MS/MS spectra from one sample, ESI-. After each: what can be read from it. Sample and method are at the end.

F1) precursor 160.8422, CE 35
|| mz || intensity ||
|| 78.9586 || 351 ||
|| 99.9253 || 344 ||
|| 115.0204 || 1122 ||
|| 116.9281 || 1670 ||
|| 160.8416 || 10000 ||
Reads as inorganic or metal-containing ion. Retention time: 1.5 min.

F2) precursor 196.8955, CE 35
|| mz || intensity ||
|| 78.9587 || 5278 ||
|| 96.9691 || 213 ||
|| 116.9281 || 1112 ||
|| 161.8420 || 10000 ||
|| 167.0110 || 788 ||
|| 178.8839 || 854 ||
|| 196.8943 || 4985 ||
Reads as inorganic or metal-containing ion. The spectrum may be mixed. Retention time: 1.5 min.

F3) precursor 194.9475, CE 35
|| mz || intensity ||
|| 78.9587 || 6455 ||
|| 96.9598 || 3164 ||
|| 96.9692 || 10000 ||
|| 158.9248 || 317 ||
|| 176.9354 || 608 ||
Reads as inorganic or metal-containing ion. Retention time: 1.5 min.

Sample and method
Source: Homo sapiens
MS platform: Thermo Fusion Tribrid Orbitrap
Preparation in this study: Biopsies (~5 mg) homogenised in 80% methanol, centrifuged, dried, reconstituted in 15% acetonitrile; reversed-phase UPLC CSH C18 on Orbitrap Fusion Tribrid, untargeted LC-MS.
Clinical group: ulcerative colitis
Treatment: after FMT-AID
Material: colon biopsy
Sample metadata: factor: Post-FMT; sample source: Biopsy
Title: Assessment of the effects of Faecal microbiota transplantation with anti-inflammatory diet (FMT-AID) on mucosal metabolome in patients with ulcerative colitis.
